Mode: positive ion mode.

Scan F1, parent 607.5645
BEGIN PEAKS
607.5649 : 100 [C39H75O4+ (precursor)]
95.0852 : 29 [C7H11+]
109.1009 : 23 [C8H13+]
97.1008 : 16 [C7H13+]
123.1166 : 16 [C9H15+]
267.2679 : 15 [C18H35O+]
111.1165 : 11 [C8H15+]
137.1324 : 8 [C10H17+]
249.2574 : 4 [C18H33+]
151.1480 : 3 [C11H19+]
125.1323 : 2 [C9H17+]
495.2654 : 2
165.1636 : 2 [C12H21+]
268.2717 : 1
268.2997 : 1
179.1793 : 1 [C13H23+]
96.0884 : 1
193.1948 : 1
110.1044 : 1
END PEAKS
The ion is C39H75O4+. Likely class: Glycerolipids. RT = 1506 s

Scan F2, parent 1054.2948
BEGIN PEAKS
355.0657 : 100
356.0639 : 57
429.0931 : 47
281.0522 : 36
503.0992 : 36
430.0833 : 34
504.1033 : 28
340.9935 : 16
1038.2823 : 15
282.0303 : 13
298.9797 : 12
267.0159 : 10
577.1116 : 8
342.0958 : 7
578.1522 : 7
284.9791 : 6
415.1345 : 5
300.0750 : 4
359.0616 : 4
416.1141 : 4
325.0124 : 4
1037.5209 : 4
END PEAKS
Likely siloxane background ion. This scan alone may not settle the call. RT = 1508 s

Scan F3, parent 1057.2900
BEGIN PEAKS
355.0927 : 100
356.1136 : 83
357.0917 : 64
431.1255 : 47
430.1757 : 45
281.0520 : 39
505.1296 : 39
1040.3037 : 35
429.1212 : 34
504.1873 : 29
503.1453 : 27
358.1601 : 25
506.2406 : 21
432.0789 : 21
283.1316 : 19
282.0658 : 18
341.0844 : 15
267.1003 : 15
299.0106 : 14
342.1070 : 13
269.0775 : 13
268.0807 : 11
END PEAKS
Likely siloxane background ion. This scan alone may not settle the call. RT = 1509 s

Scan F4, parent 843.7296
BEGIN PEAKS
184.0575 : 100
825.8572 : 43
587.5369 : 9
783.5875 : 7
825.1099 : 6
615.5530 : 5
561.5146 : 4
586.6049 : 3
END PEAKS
Tentative composition C49H100N2O6P+. This scan alone may not settle the call. RT = 1512 s

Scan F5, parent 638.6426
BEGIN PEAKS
620.6335 : 100 [C41H82NO2+ (loss of H2O)]
284.2946 : 36 [C18H38NO+]
266.2840 : 18 [C18H36N+]
354.3728 : 17 [C23H48NO+]
621.6364 : 14
311.2942 : 10 [C20H39O2+]
283.2630 : 9 [C18H35O2+]
302.3051 : 8 [C18H40NO2+]
602.6238 : 7 [C41H80NO+ (loss of 2 H2O)]
END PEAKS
Probably Cer 41:0;O2, C41H83NO3, as [M+H]+. RT = 1515 s

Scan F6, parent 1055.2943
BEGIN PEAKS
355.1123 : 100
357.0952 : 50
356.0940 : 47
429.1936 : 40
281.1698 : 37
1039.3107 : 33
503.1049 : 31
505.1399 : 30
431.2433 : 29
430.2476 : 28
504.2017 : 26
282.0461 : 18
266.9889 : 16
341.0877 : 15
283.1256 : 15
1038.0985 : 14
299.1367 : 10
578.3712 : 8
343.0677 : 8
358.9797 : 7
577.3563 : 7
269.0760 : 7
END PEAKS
Likely siloxane background ion. This scan alone may not settle the call. RT = 1517 s

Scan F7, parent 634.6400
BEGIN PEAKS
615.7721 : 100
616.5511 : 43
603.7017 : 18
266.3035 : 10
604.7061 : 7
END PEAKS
Likely inorganic or metal-containing ion. RT = 1522 s

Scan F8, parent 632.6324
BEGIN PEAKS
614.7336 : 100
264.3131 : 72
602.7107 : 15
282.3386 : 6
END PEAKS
Tentative composition C42H82NO2+. This scan alone may not settle the call. Some main peaks are unassigned, so the spectrum may be mixed. RT = 1523 s

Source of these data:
Organism: Homo sapiens
Instrument: LTQ Velos ETD
Preparation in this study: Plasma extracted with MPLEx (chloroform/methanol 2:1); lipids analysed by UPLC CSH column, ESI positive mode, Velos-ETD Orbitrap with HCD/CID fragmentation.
Method: LC-MS/MS lipidomics, positive mode
Material: blood plasma
Dataset: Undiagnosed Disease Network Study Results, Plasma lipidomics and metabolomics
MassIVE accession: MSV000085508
